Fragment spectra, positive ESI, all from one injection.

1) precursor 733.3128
[145.0497,100] [C6H9O4+]
[163.0604,63] [C6H11O5+]
[127.0391,54] [C6H7O3+]
[307.1025,39] [C12H19O9+]
[103.0393,22] [C4H7O3+]
[289.0918,16] [C12H17O8+]
[349.1494,13] [C15H25O9+]
[271.0813,13] [C12H15O7+]
[205.0706,8] [C8H13O6+]
[187.0601,7] [C8H11O5+]
[85.0292,7] [C4H5O2+]
[146.0531,6]
[308.1060,5]
[231.0504,5] [C9H11O7+]
[164.0640,5]
[101.0964,5] [C6H13O+]
[119.1070,4] [C6H15O2+]
[128.0417,4]
[249.0604,4]
[109.0292,3]
[97.0291,3]
[367.1588,3]
[389.1432,3]
[253.0711,3]
[105.0192,2]
[350.1516,2]
Assignment: Tentative composition C30H53O20+. Confidence 0.76. Eluted at 2.8 min.

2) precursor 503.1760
[179.0700,100] [C10H11O3+]
[137.0596,69] [C8H9O2+]
[203.0704,26] [C12H11O3+]
[161.0603,17] [C10H9O2+]
[180.0726,15]
[245.0799,14]
[127.0389,11] [C6H7O3+]
[338.1597,9]
[221.0796,8]
[191.0692,7]
[287.0938,6]
[193.0512,6]
[138.0639,6]
[197.0807,6] [C10H13O4+]
[263.0903,4]
[97.0282,4]
[145.0502,4]
[204.0730,4]
[341.1263,4]
[109.0295,3]
[85.0298,3]
[339.1646,3]
[205.0739,3]
[500.2880,3]
[217.0820,3]
[225.1139,3]
[195.0997,2]
[163.0723,2]
Assignment: Tentative composition C22H31O13+. Confidence 0.68. Eluted at 2.9 min.

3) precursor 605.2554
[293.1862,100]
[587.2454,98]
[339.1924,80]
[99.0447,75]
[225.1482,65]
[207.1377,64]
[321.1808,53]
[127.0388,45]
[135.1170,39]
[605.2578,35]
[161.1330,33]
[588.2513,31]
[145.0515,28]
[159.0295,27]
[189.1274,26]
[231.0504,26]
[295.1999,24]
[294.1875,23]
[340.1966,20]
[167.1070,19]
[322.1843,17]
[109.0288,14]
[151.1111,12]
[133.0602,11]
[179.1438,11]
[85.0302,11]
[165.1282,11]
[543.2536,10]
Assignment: Mass differences fit H2O to 587.2454. Low-mass fragments fit 167.1070 C10H15O2+, 165.1282 C11H17O+, 161.1330 C12H17+, 135.1170 C10H15+, 127.0388 C6H7O3+, 109.0288 C6H5O2+, 99.0447 C5H7O2+. Eluted at 2.9 min.

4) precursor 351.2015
[97.0654,100] [C6H9O+]
[135.1172,60] [C10H15+]
[153.1277,57] [C10H17O+]
[107.0858,47] [C8H11+]
[93.0704,25] [C7H9+]
[109.1014,21] [C8H13+]
[171.1380,15] [C10H19O2+]
[95.0866,8]
[141.1273,8] [C9H17O+]
[136.1197,6]
[154.1308,6]
[98.0683,6]
[145.0501,6] [C6H9O4+]
[127.0389,5] [C6H7O3+]
[123.1168,5] [C9H15+]
[85.0297,5]
[79.0557,4]
[108.0892,4]
[91.0551,3]
[81.0707,3]
[97.0290,3]
[85.0651,3]
[119.0863,2]
[105.0704,2]
Assignment: Ion C16H31O8+, likely [M+H]+ of C16H30O8; structure open. Confidence 0.73. Eluted at 3.0 min.

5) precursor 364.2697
[346.2585,100] [C18H36NO5+ (loss of H2O)]
[328.2474,70] [C18H34NO4+ (loss of 2 H2O)]
[131.0494,61] [C9H7O+]
[153.1286,30]
[310.2354,28]
[171.1379,26] [C10H19O2+]
[133.1014,23] [C10H13+]
[131.0848,23] [C10H11+]
[107.0863,23] [C8H11+]
[91.0552,22] [C7H7+]
[347.2622,22]
[145.1010,21] [C11H13+]
[103.0558,19]
[323.1587,19]
[135.1175,18] [C10H15+]
[121.1018,18] [C9H13+]
[292.2271,18] [C18H30NO2+ (loss of H8O4)]
[185.0559,17]
[119.0858,16] [C9H11+]
[132.0533,16]
[149.0959,16] [C10H13O+]
[93.0696,15] [C7H9+]
[274.2209,14]
[141.1285,14] [C9H17O+]
[81.0713,14]
[326.2337,13]
[129.1032,13]
[60.0472,13]
Assignment: Ion C18H38NO6+, likely [M+H]+ of C18H37NO6; structure open. Confidence 0.79. Eluted at 3.1 min.
Structure candidates for C18H37NO6 [M+H]+, most likely first: OCCCC(O)CCCCCCCCC(O)C1NC(CO)C(O)C1O 0.33; N-dodecyl-2,3,4,5,6-pentahydroxyhexanamide, CCCCCCCCCCCCNC(=O)C(O)C(O)C(O)C(O)CO 0.20; OCCCC(O)C(O)CCCCCCCCC1NC(CO)C(O)C1O 0.11; other 0.36

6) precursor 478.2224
[179.0485,100]
[162.0220,63] [C5H8NO3S+]
[127.0386,54] [C6H7O3+]
[233.0585,42]
[135.1174,39] [C10H15+]
[308.0914,39] [C10H18N3O6S+]
[189.0332,28]
[460.2096,24]
[109.0287,21] [C6H5O2+]
[97.0659,18] [C6H9O+]
[153.1266,15]
[107.0862,15] [C8H11+]
[109.1016,14] [C8H13+]
[130.0497,14] [C5H8NO3+]
[231.0501,12] [C9H11O7+]
[313.1587,10] [C15H25N2O3S+]
[475.1425,10]
[145.0525,10]
[245.0591,10]
[93.0705,9] [C7H9+]
[291.0678,9]
[144.0120,9] [C5H6NO2S+]
[385.1808,8] [C18H29N2O5S+ (loss of C2H7NO3)]
[181.0463,8] [C4H9N2O6+]
[99.0462,8]
[213.0392,8] [C9H9O6+]
[76.0225,7] [C2H6NS+]
[85.0282,7] [C4H5O2+]
Assignment: Ion C20H36N3O8S+, likely [M+H]+ of C20H35N3O8S; structure open. Class: Carboxylic acids and derivatives. Confidence 0.79. Eluted at 3.2 min.
Structure candidates for C20H35N3O8S [M+H]+, most likely first: CCCCCCC(O)C(CC=O)SCC(NC(=O)CCC(N)C(=O)O)C(=O)NCC(=O)O 0.17; other 0.83

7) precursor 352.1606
[153.1282,100] [C10H17O+]
[171.1388,71] [C10H19O2+]
[127.0392,56] [C6H7O3+]
[145.0492,54] [C6H9O4+]
[141.1279,51] [C9H17O+]
[135.1174,47] [C10H15+]
[147.0437,40] [C9H7O2+]
[155.1438,35] [C10H19O+]
[95.0858,25] [C7H11+]
[159.0296,25] [C6H7O5+]
[231.0502,23]
[85.0288,22] [C4H5O2+]
[154.1315,19]
[173.1545,17] [C10H21O2+]
[123.1182,17]
[105.0185,16] [C3H5O4+]
[97.0288,16] [C5H5O2+]
[137.1335,15] [C10H17+]
[81.0701,15] [C6H9+]
[109.0296,14]
[93.0710,14]
[120.0816,11] [C8H10N+]
[87.0088,11]
[136.1202,11]
[99.0451,11] [C5H7O2+]
[249.0578,10]
[172.1437,10]
[107.0866,10] [C8H11+]
Assignment: Tentative composition C14H26NO9+. Confidence 0.53. Eluted at 3.2 min.
Structure candidates for C14H25NO9 [M+H]+, most likely first: COC1OC(COC(=O)CNC(=O)OC(C)(C)C)C(O)C(O)C1O 0.19; other 0.81

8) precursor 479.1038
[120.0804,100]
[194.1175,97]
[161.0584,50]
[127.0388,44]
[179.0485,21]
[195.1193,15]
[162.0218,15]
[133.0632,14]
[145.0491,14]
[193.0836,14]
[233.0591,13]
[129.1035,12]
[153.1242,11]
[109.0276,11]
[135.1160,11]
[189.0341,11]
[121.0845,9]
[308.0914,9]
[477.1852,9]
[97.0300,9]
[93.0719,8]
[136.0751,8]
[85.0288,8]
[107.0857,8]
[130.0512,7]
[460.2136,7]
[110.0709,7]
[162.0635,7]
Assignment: Low-mass fragments fit 127.0388 C6H7O3+, 120.0804 C8H10N+, 110.0709 C5H8N3+, 107.0857 C8H11+, 85.0288 C4H5O2+. Possible markers: 120.0804 (phenylalanine immonium). Eluted at 3.2 min.

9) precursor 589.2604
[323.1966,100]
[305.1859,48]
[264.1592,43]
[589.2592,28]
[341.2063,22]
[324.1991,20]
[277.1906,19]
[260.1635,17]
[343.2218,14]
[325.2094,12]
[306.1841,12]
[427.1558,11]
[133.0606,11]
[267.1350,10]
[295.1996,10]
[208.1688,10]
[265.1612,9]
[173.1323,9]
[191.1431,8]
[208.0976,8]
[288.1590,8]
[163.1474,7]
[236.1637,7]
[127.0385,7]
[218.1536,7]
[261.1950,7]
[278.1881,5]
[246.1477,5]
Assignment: Low-mass fragments fit 173.1323 C13H17+. Eluted at 3.3 min.

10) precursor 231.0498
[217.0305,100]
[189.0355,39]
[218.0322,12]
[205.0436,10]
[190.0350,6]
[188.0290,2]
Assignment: Tentative composition C9H11O7+. A better scan would help confirm this. Some main peaks are unassigned, so the spectrum may be mixed. Eluted at 3.3 min.

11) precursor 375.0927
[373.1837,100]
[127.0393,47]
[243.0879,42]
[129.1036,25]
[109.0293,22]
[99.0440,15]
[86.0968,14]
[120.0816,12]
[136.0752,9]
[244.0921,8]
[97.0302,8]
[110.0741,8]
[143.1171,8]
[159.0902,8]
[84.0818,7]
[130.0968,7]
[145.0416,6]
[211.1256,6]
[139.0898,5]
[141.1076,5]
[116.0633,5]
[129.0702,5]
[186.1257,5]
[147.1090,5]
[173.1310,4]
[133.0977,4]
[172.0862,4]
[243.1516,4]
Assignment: Low-mass fragments fit 127.0393 C6H7O3+, 99.0440 C5H7O2+, 86.0968 C5H12N+. Eluted at 3.3 min.

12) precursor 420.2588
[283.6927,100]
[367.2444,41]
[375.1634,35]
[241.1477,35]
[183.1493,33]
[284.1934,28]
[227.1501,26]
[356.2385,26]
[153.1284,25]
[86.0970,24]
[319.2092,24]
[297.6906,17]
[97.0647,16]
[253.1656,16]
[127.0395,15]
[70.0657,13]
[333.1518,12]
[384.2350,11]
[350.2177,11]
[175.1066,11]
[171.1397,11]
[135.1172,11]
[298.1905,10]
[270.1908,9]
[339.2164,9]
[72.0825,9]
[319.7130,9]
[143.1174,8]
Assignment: Low-mass fragments fit 135.1172 C10H15+, 127.0395 C6H7O3+, 97.0647 C6H9O+, 86.0970 C5H12N+, 70.0657 C4H8N+. Possible markers: 86.0970 (leucine or isoleucine immonium). Eluted at 3.4 min.

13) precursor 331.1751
[169.1222,100] [C10H17O2+]
[149.0594,38] [C9H9O2+]
[284.1849,38]
[123.1173,27] [C9H15+]
[266.1760,22]
[151.1109,18] [C10H15O+]
[173.1288,17]
[170.1250,14]
[105.0355,14]
[210.1096,12]
[121.1013,11] [C9H13+]
[109.1004,11] [C8H13+]
[150.0638,10]
[139.1103,9]
[113.0585,7]
[138.0890,7]
[267.1803,6]
[285.1935,6]
[129.1031,6]
[311.1679,5]
[135.1209,5]
[228.1221,5]
[86.0980,5]
[107.0854,5] [C8H11+]
[224.1615,5]
[179.0699,5] [C10H11O3+]
[111.0810,5] [C7H11O+]
[149.0941,5]
Assignment: Ion C16H27O7+, likely [M+H]+ of C16H26O7; structure open. Confidence 0.70. Eluted at 3.4 min.
Structure candidates for C16H26O7 [M+H]+, most likely first: Schizonepetoside A, CC(=COC1OC(CO)C(O)C(O)C1O)C1CCC(C)CC1=O 0.14; 6-Hydroxyfenchone glucoside, CC1(C)C(=O)C2(C)CC1CC2OC1OC(CO)C(O)C(O)C1O 0.09; 10-Hydroxyfenchone glucoside, CC1(C)C(=O)C2(COC3OC(CO)C(O)C(O)C3O)CCC1C2 0.08; 6-Hydroxy-2-bornanone glucoside, CC1(C)C2CC(=O)C1(C)C(OC1OC(CO)C(O)C(O)C1O)C2 0.05; other 0.64

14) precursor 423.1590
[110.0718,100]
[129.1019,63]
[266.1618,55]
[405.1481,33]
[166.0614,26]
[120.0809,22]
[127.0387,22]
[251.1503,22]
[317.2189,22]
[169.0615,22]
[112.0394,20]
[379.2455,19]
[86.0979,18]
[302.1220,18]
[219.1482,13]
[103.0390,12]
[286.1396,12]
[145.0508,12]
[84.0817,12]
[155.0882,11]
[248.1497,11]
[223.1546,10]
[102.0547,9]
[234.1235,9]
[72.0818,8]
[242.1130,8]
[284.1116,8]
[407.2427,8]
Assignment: Mass differences fit H2O to 405.1481. Low-mass fragments fit 169.0615 C7H9N2O3+, 145.0508 C7H5N4+, 120.0809 C8H10N+, 112.0394 C5H6NO2+, 103.0390 C4H7O3+, 102.0547 C4H8NO2+. Possible markers: 120.0809 (phenylalanine immonium). Eluted at 3.5 min.

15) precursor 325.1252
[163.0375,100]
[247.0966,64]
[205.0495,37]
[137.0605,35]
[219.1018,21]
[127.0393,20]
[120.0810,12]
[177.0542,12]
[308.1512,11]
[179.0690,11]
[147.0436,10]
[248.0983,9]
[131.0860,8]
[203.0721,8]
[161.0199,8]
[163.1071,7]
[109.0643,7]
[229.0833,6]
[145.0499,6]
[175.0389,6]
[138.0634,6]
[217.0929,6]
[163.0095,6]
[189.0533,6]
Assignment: Low-mass fragments fit 145.0499 C6H9O4+, 131.0860 C10H11+, 127.0393 C6H7O3+, 120.0810 C8H10N+. Eluted at 3.6 min.

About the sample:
Source given for the study: food metagenome
Instrument: maXis
Material: Lemon_peel
Food category: food_source_plant
Method: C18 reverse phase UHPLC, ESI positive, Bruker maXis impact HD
Setting: solid material, frozen
Extract: ethanol-water (19:1)
Data set: GFOP - Food - Beverage - Data set 1
